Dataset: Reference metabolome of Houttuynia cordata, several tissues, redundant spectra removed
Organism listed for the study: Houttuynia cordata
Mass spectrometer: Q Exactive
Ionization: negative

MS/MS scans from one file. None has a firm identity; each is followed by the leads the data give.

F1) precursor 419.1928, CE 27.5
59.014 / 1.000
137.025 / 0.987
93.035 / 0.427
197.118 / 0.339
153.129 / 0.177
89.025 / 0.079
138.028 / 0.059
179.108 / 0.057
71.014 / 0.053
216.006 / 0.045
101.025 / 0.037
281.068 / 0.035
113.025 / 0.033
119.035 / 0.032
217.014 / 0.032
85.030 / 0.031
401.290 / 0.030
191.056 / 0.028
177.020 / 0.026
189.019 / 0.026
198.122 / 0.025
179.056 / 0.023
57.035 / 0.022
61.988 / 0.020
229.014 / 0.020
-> Ranked ion formulas (unconfirmed): C20H27N4O6- (95% of fragment height); C19H31O10- (91% of fragment height). Top candidate: [M-H]- of C20H28N4O6. If C20H27N4O6-: peaks explained: 197.118 C11H17O3-, 179.108 C11H15O2-, 153.129 C10H17O-, 137.025 C7H5O3-, 93.035 C6H5O-, 89.025 C3H5O3-, 71.014 C3H3O2-, 59.014 C2H3O2-.

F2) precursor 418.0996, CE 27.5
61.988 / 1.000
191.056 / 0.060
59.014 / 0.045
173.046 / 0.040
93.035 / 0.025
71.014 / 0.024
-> Ranked ion formulas (unconfirmed): C16H20NO12- (96% of fragment height). If C16H20NO12-: fragment formulas: 191.056 C7H11O6-, 173.046 C7H9O5-, 59.014 C2H3O2-.

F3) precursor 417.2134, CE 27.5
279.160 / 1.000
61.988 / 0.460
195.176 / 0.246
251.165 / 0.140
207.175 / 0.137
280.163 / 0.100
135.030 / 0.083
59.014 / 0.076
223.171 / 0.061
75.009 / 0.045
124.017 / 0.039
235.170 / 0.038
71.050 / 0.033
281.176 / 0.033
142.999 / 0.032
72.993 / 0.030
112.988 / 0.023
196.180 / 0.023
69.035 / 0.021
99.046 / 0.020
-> Ranked ion formulas (unconfirmed): C21H29N4O5- (92% of fragment height). Small ions: 59.014 C2H3O2-.

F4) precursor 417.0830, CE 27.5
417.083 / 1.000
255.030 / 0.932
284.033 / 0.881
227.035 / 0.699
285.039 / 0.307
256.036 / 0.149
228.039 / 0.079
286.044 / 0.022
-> [M-H]- of C20H18O10; probably Juglanin, O=c1c(OC2OC(CO)C(O)C2O)c(-c2ccc(O)cc2)oc2cc(O)cc(O)c12 or a near isomer. Class: Flavonoids.
Peak assignments: 227.035: C13H7O4- | 284.033: C15H8O6-• | 417.083: C20H17O10- precursor
Structure candidates for C20H18O10 [M-H]-, most likely first: Juglanin, O=c1c(OC2OC(CO)C(O)C2O)c(-c2ccc(O)cc2)oc2cc(O)cc(O)c12, p=0.20 | Kaempferol-3-O-arabinoside, O=c1c(OC2OCC(O)C(O)C2O)c(-c2ccc(O)cc2)oc2cc(O)cc(O)c12, p=0.14 | not listed, p=0.66

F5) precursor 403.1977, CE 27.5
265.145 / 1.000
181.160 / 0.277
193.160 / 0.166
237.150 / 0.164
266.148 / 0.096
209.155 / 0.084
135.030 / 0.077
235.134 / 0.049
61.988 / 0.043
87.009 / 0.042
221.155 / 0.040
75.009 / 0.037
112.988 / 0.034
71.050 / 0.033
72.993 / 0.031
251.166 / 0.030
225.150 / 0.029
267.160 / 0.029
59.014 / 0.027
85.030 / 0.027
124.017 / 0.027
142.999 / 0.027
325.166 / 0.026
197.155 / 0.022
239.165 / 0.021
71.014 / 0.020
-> Ranked ion formulas (unconfirmed): C19H31O9- (91% of fragment height); C20H27N4O5- (94% of fragment height). If C19H31O9-: fragments: 265.145 C15H21O4-, 237.150 C14H21O3-, 235.134 C14H19O3-, 221.155 C14H21O2-, 209.155 C13H21O2-, 193.160 C13H21O-, 181.160 C12H21O-, 135.030 C4H7O5-, 87.009 C3H3O3-.

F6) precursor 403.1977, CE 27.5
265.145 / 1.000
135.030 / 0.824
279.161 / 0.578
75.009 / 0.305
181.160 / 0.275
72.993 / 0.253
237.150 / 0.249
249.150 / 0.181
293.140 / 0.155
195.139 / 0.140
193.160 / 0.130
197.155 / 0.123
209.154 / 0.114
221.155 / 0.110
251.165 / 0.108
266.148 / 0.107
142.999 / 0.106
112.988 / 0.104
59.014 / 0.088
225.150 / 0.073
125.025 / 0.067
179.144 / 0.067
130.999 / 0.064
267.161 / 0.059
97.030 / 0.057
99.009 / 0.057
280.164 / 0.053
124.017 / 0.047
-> Ranked ion formulas (unconfirmed): C19H31O9- (96% of fragment height). Top candidate: [M-H]- of C19H32O9. If C19H31O9-: fragment formulas: 293.140 C16H21O5-, 279.161 C16H23O4-, 267.161 C15H23O4-, 265.145 C15H21O4-, 251.165 C15H23O3-, 249.150 C15H21O3-, 237.150 C14H21O3-, 225.150 C13H21O3-, 221.155 C14H21O2-, 209.154 C13H21O2-, 197.155 C12H21O2-, 195.139 C12H19O2-, 193.160 C13H21O-, 181.160 C12H21O-, 179.144 C12H19O-, 142.999 C5H3O5-, 135.030 C4H7O5-, 130.999 C4H3O5-, 125.025 C6H5O3-, 112.988 C4HO4-, 99.009 C4H3O3-, 97.030 C5H5O2-, 75.009 C2H3O3-, 72.993 C2HO3-, 59.014 C2H3O2-.

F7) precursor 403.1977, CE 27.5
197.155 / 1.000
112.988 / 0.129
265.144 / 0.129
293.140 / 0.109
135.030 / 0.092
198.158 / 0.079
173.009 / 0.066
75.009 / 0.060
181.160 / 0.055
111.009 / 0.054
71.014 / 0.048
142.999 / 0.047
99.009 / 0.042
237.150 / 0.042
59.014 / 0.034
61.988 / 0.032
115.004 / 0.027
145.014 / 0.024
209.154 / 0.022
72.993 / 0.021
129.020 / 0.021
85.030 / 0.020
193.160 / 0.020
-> Tentative composition C19H31O9-.
Peak assignments: 71.014: C3H3O2- | 75.009: C2H3O3- | 99.009: C4H3O3- | 111.009: C5H3O3- | 112.988: C4HO4- | 135.030: C4H7O5- | 142.999: C5H3O5- | 173.009: C6H5O6- | 181.160: C12H21O- | 197.155: C12H21O2- | 237.150: C14H21O3- | 265.144: C15H21O4- | 293.140: C16H21O5-

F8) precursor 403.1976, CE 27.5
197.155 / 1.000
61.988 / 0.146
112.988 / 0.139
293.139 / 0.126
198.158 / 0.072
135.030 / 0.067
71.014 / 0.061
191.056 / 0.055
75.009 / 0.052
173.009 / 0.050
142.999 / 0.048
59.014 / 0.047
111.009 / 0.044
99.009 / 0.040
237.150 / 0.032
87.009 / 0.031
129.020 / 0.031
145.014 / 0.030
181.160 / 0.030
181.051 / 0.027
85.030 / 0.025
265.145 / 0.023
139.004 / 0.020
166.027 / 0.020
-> Tentative composition C19H31O9-.
Peak assignments: 59.014: C2H3O2- | 71.014: C3H3O2- | 75.009: C2H3O3- | 99.009: C4H3O3- | 111.009: C5H3O3- | 112.988: C4HO4- | 135.030: C4H7O5- | 142.999: C5H3O5- | 173.009: C6H5O6- | 191.056: C7H11O6- | 197.155: C12H21O2- | 293.139: C16H21O5-
